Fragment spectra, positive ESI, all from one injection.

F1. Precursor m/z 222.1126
52.950 <49> 58.066 <196>(C3H8N+) 79.054 <56>(C6H7+) 86.097 <170>(C5H12N+) 91.054 <135>(C7H7+) 93.070 <178>(C7H9+) 106.861 <53> 107.085 <77>(C8H11+) 119.049 <205>(C8H7O+) 121.065 <112>(C8H9O+) 126.055 <53>(C6H8NO2+ (loss of C6H8O)) 135.080 <102>(C9H11O+ (loss of C3H5NO2)) 149.023 <384>(C8H5O3+ (loss of C4H11N)) 155.975 <67> 156.982 <61> 161.096 <82>(C11H13O+ (loss of CH3NO2)) 162.994 <67> 163.039 <115>(C9H7O3+ (loss of C3H9N)) 163.076 <71>(C10H11O2+ (loss of C2H5NO)) 164.071 <89>(C9H10NO2+ (loss of C3H6O)) 165.055 <115>(C9H9O3+ (loss of C3H7N)) 177.956 <66> 178.123 <219>(C11H16NO+ (loss of CO2)) 182.962 <74> 190.989 <271> 200.973 <400> 205.086 <80>(C12H13O3+ (loss of NH3)) 206.118 <65> 218.984 <999> 222.113 <581>(precursor)
Interpretation: Likely formula C12H15NO3 ([M+H]+, ion C12H16NO3+). A better scan would help confirm this. Retention 12 s.

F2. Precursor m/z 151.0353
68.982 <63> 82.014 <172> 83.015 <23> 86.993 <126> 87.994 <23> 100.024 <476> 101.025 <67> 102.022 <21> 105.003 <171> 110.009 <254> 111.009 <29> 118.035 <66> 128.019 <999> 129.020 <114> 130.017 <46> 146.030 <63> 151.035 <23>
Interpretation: Likely magnesium adduct ion: MgC5H7N2O2+. Retention 13 s.

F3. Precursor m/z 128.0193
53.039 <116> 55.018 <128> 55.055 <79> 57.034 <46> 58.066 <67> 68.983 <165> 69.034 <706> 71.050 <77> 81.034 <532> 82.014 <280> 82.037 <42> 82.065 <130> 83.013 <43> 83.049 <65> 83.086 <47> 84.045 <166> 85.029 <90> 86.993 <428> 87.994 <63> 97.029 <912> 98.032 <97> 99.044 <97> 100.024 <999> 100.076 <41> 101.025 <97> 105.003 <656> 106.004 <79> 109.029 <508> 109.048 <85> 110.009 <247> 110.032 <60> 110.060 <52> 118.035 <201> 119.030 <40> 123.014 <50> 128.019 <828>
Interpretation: Precursor loses H2O to 110.009, CO to 100.024, CH2O2 to 82.014. No formula scored well. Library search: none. Retention 13 s.

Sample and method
Species: Homo sapiens
MS platform: Q Exactive
Sample metadata: material: human milk
